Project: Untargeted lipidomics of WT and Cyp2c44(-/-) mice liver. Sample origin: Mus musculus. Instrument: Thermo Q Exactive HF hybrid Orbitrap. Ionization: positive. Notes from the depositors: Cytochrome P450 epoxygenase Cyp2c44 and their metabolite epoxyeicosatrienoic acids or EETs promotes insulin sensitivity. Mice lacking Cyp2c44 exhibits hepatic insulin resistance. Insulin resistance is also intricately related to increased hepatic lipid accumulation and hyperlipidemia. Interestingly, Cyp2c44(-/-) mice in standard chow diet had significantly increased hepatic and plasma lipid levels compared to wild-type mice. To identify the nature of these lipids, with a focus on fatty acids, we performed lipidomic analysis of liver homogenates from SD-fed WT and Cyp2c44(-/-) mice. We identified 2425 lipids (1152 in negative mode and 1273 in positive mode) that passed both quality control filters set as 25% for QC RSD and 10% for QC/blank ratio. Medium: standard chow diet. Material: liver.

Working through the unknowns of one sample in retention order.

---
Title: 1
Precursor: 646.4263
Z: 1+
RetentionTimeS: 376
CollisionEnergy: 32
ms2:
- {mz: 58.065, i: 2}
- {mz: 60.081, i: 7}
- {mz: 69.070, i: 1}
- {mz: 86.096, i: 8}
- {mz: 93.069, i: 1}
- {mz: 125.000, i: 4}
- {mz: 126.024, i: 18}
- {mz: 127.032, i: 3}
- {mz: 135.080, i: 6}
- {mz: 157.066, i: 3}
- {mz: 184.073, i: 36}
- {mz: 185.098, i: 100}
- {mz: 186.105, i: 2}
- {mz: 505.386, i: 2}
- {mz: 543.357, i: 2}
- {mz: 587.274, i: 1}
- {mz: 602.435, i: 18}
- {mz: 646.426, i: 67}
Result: Losses from the precursor: CO2 to 602.435. By mass alone: 86.096 C5H12N+, 60.081 C3H10N+. No formula scored well. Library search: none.

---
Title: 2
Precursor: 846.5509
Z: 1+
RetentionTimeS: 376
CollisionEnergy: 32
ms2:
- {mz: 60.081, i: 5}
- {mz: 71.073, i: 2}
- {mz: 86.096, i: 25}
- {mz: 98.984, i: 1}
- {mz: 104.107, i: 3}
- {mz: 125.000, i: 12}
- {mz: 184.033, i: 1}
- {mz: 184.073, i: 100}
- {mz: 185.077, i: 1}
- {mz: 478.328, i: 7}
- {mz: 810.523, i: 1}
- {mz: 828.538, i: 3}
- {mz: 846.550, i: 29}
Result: A weak lead: PC 36:4;O4, C44H80NO12P, [M+H]+. Confidence 0.51.

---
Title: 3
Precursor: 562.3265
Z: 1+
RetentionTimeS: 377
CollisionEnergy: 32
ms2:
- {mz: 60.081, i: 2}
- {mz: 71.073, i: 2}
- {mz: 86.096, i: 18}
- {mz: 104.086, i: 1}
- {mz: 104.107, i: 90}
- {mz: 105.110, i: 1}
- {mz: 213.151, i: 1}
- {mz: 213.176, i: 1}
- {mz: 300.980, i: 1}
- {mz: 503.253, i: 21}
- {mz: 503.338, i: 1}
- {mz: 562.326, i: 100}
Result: Losses from the precursor: C3H9N to 503.253. A weak lead: LPC 18:0, C26H54NO7P, [M+K]+. Confidence 0.56.

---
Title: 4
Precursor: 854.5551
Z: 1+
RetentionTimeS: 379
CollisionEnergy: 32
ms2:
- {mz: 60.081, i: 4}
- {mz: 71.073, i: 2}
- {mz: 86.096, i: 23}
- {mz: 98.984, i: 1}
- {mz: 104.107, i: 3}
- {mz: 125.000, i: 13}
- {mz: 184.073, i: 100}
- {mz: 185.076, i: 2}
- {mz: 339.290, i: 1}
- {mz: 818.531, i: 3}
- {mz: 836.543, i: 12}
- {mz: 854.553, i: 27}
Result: Losses from the precursor: H2O to 836.543. A weak lead: PC 38:6;O3, C46H80NO11P, [M+H]+. Confidence 0.64.

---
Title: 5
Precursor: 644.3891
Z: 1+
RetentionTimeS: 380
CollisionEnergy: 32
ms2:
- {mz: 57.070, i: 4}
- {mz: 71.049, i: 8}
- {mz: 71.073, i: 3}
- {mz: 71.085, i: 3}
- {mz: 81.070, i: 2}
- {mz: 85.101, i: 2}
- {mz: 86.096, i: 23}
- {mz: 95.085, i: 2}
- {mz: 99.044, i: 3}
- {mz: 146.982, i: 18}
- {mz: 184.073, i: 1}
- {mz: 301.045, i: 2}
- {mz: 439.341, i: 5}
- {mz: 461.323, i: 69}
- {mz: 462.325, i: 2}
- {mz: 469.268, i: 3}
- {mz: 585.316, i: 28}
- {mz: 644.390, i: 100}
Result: Losses from the precursor: C3H9N to 585.316. Composition C31H60NNaO9P+; not identified further. Likely class: Glycerophospholipids. Confidence 1.00.

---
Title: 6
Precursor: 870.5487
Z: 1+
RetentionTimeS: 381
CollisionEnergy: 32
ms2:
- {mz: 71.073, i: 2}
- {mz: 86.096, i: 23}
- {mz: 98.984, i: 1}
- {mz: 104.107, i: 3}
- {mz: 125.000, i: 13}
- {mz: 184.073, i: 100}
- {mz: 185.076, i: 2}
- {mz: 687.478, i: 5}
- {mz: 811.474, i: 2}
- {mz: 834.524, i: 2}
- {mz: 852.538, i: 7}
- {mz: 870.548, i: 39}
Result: Ion formula probably C46H81NO12P+. Likely class: Glycerophospholipids. Confidence 0.76.
Structure candidates, most likely first: CCCCCC(O)C=CC1C(=O)CC(O)C1CCCCCCC(=O)OC(COC(=O)CCCCCCCCc1oc(CCC)c(C)c1C)COP(=O)(O)OCC[N+](C)(C)C as [M+H]+ 15%; CCCCCC(O)C=CC1C(=O)CC(O)C1CCCCCCC(=O)OCC(COP(=O)(O)OCC[N+](C)(C)C)OC(=O)CCCCCCCCc1oc(CCC)c(C)c1C as [M+H]+ 8%; CCC=CCC(C=CC1C2CC(OO2)C1CC=CCCCC(=O)OC(COC(=O)CCCCCCCC=CCCCCCCCC)COP(=O)([O-])OCC[N+](C)(C)C)OO as [M+H]+ 3%; something else 74%

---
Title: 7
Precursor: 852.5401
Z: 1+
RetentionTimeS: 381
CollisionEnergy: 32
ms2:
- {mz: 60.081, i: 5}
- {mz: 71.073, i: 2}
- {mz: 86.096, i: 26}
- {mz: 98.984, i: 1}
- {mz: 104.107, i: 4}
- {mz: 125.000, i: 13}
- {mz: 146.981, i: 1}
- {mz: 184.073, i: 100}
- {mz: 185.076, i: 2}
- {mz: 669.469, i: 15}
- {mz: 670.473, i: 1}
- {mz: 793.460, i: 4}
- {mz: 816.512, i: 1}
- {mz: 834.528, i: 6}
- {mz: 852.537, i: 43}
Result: Ion formula probably C46H79NO11P+. Another ion of the same compound would help confirm this. Confidence 0.69.

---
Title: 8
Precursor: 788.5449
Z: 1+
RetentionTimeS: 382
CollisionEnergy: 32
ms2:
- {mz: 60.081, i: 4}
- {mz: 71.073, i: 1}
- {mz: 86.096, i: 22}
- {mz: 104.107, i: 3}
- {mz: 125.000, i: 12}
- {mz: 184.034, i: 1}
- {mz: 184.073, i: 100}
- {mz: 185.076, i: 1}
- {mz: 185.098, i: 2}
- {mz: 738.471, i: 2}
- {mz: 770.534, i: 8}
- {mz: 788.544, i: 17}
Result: Likely the lipid PS 36:2 (C42H78NO10P, [M+H]+). Confidence 0.84.

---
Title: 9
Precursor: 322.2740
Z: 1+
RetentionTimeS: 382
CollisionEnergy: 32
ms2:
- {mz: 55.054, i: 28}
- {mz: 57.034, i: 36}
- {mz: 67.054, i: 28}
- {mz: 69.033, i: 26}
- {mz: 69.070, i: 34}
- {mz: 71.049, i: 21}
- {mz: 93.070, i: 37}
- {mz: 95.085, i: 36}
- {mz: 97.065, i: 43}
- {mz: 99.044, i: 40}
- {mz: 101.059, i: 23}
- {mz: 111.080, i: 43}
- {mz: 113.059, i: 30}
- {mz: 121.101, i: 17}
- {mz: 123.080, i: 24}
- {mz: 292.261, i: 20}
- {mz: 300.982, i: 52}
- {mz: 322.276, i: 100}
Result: Composition C20H36NO2+; not identified further. A better scan would help confirm this. Confidence 0.95.

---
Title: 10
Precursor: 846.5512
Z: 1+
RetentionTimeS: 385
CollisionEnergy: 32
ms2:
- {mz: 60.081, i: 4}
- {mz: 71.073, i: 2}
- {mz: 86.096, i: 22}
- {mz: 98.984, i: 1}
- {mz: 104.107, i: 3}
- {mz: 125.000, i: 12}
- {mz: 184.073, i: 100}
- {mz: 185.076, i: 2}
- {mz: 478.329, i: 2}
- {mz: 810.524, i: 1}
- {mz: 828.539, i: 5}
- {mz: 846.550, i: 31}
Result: A weak lead: PC 36:4;O4, C44H80NO12P, [M+H]+. Confidence 0.51.

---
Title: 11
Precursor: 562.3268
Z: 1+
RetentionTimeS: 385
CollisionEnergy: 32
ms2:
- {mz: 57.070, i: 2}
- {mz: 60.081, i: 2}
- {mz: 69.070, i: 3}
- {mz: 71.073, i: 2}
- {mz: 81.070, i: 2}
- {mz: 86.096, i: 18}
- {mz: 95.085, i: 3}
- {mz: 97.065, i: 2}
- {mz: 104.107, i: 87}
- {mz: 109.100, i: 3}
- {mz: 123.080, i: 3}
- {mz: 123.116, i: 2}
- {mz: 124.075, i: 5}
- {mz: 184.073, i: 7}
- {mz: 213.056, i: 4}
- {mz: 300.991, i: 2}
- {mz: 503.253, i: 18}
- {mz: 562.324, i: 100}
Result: Losses from the precursor: C3H9N to 503.253. A weak lead: LPC 18:0, C26H54NO7P, [M+K]+. Confidence 0.54.

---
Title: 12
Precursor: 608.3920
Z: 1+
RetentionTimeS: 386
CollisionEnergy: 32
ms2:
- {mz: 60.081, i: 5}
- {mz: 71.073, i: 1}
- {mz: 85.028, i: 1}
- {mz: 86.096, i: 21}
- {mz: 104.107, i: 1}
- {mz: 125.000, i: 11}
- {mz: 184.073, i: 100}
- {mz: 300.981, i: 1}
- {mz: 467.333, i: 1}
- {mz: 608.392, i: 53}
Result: A weak lead: PC 22:1;O, C30H58NO9P, [M+H]+. Confidence 0.67.

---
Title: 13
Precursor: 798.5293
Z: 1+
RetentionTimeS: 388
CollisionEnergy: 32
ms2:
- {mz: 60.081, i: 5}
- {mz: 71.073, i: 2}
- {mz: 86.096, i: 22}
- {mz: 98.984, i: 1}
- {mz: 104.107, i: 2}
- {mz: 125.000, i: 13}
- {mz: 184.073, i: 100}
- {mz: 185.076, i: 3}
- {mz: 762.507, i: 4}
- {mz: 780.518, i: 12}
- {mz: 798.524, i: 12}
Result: Losses from the precursor: H2O to 780.518. By mass alone: 86.096 C5H12N+. No formula scored well. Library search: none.

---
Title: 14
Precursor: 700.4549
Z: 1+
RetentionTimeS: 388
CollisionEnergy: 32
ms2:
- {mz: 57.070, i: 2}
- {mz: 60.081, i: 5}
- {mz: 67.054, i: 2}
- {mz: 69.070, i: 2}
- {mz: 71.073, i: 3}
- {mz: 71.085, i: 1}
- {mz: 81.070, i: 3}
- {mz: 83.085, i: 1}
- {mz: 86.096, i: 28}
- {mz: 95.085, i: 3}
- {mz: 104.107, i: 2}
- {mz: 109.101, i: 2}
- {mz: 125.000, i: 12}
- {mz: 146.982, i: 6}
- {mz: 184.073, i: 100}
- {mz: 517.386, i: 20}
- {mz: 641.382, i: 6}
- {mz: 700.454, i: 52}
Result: Composition C35H68NNaO9P+; not identified further. Likely class: Glycerophospholipids. A better scan would help confirm this. Confidence 0.93.

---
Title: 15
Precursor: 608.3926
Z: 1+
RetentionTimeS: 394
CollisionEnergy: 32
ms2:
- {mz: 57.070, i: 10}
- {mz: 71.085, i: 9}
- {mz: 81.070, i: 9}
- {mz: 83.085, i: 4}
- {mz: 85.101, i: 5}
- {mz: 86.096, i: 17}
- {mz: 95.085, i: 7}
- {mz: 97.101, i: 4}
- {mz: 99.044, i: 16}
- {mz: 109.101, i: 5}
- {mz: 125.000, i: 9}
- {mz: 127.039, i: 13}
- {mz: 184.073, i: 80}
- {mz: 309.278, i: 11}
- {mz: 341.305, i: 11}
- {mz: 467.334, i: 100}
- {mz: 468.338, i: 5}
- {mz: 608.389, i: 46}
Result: Ion formula probably C30H59NO9P+. Confidence 0.56. The spectrum may be mixed.
